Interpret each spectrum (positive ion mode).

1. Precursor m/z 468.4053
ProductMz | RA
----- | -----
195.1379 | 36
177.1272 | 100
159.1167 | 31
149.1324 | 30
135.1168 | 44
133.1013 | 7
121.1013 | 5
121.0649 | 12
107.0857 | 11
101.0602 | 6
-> Fragments with one fitting formula: 159.1167 C12H15+, 149.1324 C11H17+, 135.1168 C10H15+, 133.1013 C10H13+, 121.0649 C8H9O+, 107.0857 C8H11+, 101.0602 C5H9O2+. RT 486 s.

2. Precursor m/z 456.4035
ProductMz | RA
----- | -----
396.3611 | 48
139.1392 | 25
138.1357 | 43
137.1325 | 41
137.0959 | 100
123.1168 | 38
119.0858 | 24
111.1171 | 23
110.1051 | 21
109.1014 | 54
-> Fragments with one fitting formula: 137.1325 C10H17+, 123.1168 C9H15+, 119.0858 C9H11+, 111.1171 C8H15+, 109.1014 C8H13+. RT 487 s.

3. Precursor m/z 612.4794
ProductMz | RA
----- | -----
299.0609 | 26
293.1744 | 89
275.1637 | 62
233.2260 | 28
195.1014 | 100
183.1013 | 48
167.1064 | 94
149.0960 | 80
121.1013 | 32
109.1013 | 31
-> Fragments with one fitting formula: 149.0960 C10H13O+, 109.1013 C8H13+. RT 488 s.

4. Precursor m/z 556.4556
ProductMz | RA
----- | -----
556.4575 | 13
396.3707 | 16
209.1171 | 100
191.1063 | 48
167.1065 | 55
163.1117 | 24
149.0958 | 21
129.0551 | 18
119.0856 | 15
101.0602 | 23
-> Fragments with one fitting formula: 163.1117 C11H15O+, 129.0551 C6H9O3+, 119.0856 C9H11+, 101.0602 C5H9O2+. RT 488 s.

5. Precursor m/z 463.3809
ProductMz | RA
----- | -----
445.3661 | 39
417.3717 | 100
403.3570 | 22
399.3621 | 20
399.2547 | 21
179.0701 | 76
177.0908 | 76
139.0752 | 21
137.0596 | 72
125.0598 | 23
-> Fragments with one fitting formula: 125.0598 C7H9O2+. RT 489 s.

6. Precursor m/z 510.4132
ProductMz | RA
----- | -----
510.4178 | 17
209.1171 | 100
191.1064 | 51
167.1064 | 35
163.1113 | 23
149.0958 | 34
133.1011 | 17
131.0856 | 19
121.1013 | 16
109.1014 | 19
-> Fragments with one fitting formula: 133.1011 C10H13+, 131.0856 C10H11+, 109.1014 C8H13+. RT 490 s.

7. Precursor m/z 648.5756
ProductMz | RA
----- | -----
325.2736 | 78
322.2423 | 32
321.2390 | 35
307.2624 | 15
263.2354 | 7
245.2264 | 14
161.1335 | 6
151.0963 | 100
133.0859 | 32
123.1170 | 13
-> Fragments with one fitting formula: 133.0859 C6H13O3+, 123.1170 C9H15+. Often a marker: 133.0859 (polyethylene glycol unit); isomers are possible. RT 490 s.

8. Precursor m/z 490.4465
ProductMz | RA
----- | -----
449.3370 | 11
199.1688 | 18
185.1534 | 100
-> Unknown. RT 493 s.

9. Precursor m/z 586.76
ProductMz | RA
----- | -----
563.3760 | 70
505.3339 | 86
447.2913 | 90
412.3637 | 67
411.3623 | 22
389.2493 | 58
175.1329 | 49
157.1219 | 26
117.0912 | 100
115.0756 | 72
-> Fragments with one fitting formula: 117.0912 C6H13O2+, 115.0756 C6H11O2+. RT 493 s.

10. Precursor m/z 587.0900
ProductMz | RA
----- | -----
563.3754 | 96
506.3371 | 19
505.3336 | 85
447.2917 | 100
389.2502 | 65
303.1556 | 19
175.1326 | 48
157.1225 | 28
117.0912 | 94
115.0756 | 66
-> Fragments with one fitting formula: 157.1225 C9H17O2+, 117.0912 C6H13O2+, 115.0756 C6H11O2+. RT 494 s.

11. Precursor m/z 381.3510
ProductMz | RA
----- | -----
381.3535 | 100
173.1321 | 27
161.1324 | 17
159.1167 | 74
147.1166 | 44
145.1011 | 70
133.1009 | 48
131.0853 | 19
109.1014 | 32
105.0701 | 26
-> Fragments with one fitting formula: 173.1321 C13H17+, 161.1324 C12H17+, 159.1167 C12H15+, 147.1166 C11H15+, 145.1011 C11H13+, 133.1009 C10H13+, 131.0853 C10H11+, 109.1014 C8H13+, 105.0701 C8H9+. RT 494 s.

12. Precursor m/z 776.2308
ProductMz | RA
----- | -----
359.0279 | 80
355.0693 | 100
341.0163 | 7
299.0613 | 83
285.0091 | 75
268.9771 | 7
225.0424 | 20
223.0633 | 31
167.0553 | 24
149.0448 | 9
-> Likely siloxane background ion. RT 495 s.

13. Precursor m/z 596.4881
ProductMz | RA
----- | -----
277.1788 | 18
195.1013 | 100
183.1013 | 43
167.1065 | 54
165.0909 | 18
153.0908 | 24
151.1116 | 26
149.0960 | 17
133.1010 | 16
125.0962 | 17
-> Fragments with one fitting formula: 151.1116 C10H15O+, 149.0960 C10H13O+, 133.1010 C10H13+, 125.0962 C8H13O+. RT 497 s.

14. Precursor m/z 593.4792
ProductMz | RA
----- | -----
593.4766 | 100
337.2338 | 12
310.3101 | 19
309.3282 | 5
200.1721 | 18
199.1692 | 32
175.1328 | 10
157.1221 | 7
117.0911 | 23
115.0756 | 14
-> Fragments with one fitting formula: 117.0911 C6H13O2+, 115.0756 C6H11O2+. RT 498 s.

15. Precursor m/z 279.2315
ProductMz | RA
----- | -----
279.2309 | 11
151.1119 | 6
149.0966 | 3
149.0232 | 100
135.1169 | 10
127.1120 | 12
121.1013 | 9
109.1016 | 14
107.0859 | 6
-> Fragments with one fitting formula: 151.1119 C10H15O+, 135.1169 C10H15+, 127.1120 C8H15O+, 109.1016 C8H13+, 107.0859 C8H11+. RT 501 s.

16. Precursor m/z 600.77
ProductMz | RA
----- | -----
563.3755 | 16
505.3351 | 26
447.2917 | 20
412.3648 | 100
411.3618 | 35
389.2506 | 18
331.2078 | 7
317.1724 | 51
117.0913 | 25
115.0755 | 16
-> Fragments with one fitting formula: 117.0913 C6H13O2+, 115.0755 C6H11O2+. RT 501 s.

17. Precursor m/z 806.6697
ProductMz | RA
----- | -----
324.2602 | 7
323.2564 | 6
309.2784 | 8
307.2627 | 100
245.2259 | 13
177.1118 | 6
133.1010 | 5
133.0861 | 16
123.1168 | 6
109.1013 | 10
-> Fragments with one fitting formula: 133.1010 C10H13+, 133.0861 C6H13O3+, 123.1168 C9H15+, 109.1013 C8H13+. Often a marker: 133.0861 (polyethylene glycol unit); isomers are possible. RT 502 s.

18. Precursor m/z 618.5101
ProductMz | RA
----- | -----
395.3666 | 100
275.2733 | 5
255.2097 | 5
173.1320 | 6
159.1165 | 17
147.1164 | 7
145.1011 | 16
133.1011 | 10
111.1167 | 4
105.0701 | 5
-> Fragments with one fitting formula: 173.1320 C13H17+, 159.1165 C12H15+, 147.1164 C11H15+, 145.1011 C11H13+, 133.1011 C10H13+. RT 503 s.

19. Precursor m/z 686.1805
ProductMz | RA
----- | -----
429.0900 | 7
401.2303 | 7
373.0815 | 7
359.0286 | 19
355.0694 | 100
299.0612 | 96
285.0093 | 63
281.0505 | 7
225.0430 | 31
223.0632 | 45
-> Likely siloxane background ion. RT 504 s.

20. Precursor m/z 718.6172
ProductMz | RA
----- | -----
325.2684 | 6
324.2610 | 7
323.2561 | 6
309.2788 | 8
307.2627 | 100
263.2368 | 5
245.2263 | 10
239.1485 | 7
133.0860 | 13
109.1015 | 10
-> Fragments with one fitting formula: 133.0860 C6H13O3+, 109.1015 C8H13+. RT 508 s.

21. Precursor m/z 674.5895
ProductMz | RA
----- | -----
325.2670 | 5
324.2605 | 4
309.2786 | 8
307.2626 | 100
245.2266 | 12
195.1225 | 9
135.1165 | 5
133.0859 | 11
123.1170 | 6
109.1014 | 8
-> Fragments with one fitting formula: 133.0859 C6H13O3+, 123.1170 C9H15+, 109.1014 C8H13+. RT 510 s.

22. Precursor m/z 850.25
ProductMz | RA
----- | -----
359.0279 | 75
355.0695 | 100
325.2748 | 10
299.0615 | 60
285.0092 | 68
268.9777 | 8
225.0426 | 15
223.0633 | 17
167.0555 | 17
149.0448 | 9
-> Likely siloxane background ion. RT 510 s.

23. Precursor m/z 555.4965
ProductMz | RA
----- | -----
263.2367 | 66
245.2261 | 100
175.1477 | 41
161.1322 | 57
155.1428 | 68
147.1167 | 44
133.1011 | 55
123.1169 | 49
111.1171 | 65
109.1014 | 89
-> Fragments with one fitting formula: 161.1322 C12H17+, 147.1167 C11H15+, 133.1011 C10H13+, 123.1169 C9H15+, 111.1171 C8H15+, 109.1014 C8H13+. RT 514 s.

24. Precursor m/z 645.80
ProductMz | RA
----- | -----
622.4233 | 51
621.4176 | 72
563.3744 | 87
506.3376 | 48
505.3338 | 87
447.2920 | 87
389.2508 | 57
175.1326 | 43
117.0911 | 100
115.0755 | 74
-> Fragments with one fitting formula: 117.0911 C6H13O2+, 115.0755 C6H11O2+. RT 516 s.

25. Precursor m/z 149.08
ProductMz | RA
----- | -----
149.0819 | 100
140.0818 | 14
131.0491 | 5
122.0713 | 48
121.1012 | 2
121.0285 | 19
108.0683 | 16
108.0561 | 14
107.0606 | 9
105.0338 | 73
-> No annotation. RT 518 s.

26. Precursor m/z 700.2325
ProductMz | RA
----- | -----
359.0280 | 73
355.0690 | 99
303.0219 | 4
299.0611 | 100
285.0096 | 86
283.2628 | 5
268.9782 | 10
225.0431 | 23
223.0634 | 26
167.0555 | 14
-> Likely siloxane background ion. RT 518 s.

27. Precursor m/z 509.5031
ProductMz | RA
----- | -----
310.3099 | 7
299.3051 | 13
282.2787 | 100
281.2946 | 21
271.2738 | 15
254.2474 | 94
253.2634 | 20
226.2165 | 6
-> No annotation. RT 520 s.

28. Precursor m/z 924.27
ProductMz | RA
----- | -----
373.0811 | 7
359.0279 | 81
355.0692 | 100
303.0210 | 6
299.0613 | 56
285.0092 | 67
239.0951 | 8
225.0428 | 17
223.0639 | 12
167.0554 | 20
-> Likely siloxane background ion. RT 523 s.

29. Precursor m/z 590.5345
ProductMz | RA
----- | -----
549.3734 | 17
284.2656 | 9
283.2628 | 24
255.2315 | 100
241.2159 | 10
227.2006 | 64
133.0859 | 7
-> Fragments with one fitting formula: 133.0859 C6H13O3+. RT 523 s.

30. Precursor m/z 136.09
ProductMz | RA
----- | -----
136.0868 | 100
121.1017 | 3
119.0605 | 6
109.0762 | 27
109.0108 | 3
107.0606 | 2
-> Unknown. RT 525 s.

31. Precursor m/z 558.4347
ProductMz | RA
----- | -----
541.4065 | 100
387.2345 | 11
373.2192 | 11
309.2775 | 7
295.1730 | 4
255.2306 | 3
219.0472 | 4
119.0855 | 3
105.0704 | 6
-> Fragments with one fitting formula: 105.0704 C8H9+. RT 528 s.

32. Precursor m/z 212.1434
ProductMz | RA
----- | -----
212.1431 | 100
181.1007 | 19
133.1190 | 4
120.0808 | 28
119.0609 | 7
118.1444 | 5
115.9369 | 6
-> Fragments with one fitting formula: 120.0808 C8H10N+. Often a marker: 120.0808 (phenylalanine immonium); isomers are possible. RT 529 s.

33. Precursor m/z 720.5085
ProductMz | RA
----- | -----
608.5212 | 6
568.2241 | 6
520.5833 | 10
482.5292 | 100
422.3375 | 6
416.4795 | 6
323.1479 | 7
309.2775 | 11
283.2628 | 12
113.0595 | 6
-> Not annotated. RT 531 s.

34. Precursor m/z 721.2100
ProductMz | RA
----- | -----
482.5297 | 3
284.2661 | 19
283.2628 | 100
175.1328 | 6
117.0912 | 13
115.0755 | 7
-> Fragments with one fitting formula: 117.0912 C6H13O2+, 115.0755 C6H11O2+. RT 546 s.

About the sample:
Acquired on: qExactive
Study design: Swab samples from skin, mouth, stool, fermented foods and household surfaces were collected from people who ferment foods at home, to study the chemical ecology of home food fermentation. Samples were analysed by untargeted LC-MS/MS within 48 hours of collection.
Run type: blank
Method: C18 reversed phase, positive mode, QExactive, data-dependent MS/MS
Project: Fermentation Festival Samples GNPS
